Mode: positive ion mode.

{"spectrum": "S1", "selected_ion_mz": 809.5777, "ce": 15, "peakList": [[125.0003, 67, "C2H6O4P+"], [184.0737, 999, "C5H15NO4P+"], [185.0768, 130], [186.0778, 49], [809.5783, 59, "C45H82N2O8P+ precursor"]]}
Result: Tentative composition C45H82N2O8P+. Another ion of the same compound would help confirm this. (p = 0.73). It comes off at 14.1 min.

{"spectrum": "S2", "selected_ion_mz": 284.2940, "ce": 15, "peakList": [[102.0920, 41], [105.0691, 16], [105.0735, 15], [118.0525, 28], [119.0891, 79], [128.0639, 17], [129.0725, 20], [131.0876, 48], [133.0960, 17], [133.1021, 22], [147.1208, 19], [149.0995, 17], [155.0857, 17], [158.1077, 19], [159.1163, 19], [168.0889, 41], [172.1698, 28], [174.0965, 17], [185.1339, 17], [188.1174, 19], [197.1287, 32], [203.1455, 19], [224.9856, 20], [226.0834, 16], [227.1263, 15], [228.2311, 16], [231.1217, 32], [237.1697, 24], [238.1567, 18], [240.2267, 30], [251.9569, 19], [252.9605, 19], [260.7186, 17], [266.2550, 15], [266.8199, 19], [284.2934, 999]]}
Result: Small ions: 102.0920 C5H12NO+. It comes off at 14.4 min.

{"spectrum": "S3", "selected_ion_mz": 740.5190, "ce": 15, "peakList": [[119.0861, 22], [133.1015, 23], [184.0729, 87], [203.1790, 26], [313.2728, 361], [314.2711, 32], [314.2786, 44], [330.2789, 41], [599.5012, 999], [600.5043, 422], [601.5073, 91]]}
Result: Ion formula C41H75NO8P+; adduct and structure open. It comes off at 14.4 min.

{"spectrum": "S4", "selected_ion_mz": 788.5190, "ce": 15, "peakList": [[120.9662, 24], [121.1014, 23], [125.0005, 56, "C2H6O4P+"], [131.0850, 25], [184.0733, 815, "C5H15NO4P+"], [185.0759, 78], [185.0808, 23], [306.2792, 27], [337.2727, 23], [354.2766, 21], [605.4531, 36], [607.4677, 28], [647.5010, 999], [648.5037, 510], [649.5101, 192], [650.5148, 42], [788.5153, 78, "C45H75NO8P+ precursor"]]}
Result: Ion formula C45H75NO8P+; adduct and structure open. Likely class: Glycerophospholipids. (p = 1.00). It comes off at 14.3 min.

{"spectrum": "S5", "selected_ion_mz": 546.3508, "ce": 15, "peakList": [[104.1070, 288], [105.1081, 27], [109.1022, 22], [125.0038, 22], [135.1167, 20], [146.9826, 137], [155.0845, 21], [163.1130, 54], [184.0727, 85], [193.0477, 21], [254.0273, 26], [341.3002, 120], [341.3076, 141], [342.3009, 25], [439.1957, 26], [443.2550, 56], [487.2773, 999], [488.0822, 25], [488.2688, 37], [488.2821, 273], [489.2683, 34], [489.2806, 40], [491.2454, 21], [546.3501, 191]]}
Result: Tentative composition C26H54NNaO7P+. Another ion of the same compound would help confirm this. It comes off at 14.3 min.

{"spectrum": "S6", "selected_ion_mz": 603.2895, "ce": 15, "peakList": [[105.0699, 181, "C8H9+"], [107.0859, 52, "C8H11+"], [117.0710, 84, "C9H9+"], [119.0856, 141, "C9H11+"], [121.1019, 80, "C9H13+"], [129.0697, 101, "C10H9+"], [131.0856, 171, "C10H11+"], [133.1014, 200, "C10H13+"], [135.1171, 60, "C10H15+"], [143.0848, 78, "C11H11+"], [145.1015, 132, "C11H13+"], [147.1160, 113], [155.0106, 518, "C3H8O5P+"], [157.1014, 82, "C12H13+"], [161.1328, 103, "C12H17+"], [171.1164, 159, "C13H15+"], [173.1332, 63, "C13H17+"], [175.1487, 109, "C13H19+"], [185.1322, 178, "C14H17+"], [187.1481, 70, "C14H19+"], [189.1628, 166], [199.1475, 117, "C15H19+"], [201.1641, 64, "C15H21+"], [203.1798, 181, "C15H23+"], [213.1628, 76], [245.2263, 153, "C18H29+"], [259.2421, 112, "C19H31+"], [269.2257, 823, "C20H29+"], [270.2281, 155], [287.2358, 999], [288.2401, 233], [317.0616, 62], [361.2711, 399], [362.2736, 77], [441.2381, 159], [603.2886, 159, "C29H48O11P+ precursor"]]}
Result: Tentative composition C29H48O11P+. (p = 0.73). It comes off at 14.2 min.

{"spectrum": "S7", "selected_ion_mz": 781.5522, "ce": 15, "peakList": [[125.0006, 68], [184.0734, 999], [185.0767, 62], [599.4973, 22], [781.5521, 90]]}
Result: Tentatively the lipid PC 36:5 (C44H78NO8P, [M+H]+). What was isolated is the M+1 isotope of that ion. (p = 0.69). It comes off at 14.3 min.

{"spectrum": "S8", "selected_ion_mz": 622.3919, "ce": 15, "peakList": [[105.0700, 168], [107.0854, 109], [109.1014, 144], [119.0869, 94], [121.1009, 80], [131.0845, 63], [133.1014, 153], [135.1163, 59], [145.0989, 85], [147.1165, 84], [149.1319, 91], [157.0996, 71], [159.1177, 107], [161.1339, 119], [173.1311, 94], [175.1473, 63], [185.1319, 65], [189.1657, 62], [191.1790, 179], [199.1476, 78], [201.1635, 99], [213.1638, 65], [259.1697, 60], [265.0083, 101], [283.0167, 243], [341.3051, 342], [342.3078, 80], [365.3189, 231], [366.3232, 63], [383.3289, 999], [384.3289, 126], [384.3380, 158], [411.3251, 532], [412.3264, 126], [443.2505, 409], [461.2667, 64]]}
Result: Small ions: 159.1177 C12H15+, 149.1319 C11H17+, 147.1165 C11H15+, 135.1163 C10H15+, 133.1014 C10H13+, 121.1009 C9H13+, 109.1014 C8H13+, 107.0854 C8H11+, 105.0700 C8H9+. It comes off at 13.9 min.

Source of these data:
Acquired on: Waters SYNAPT G2-S
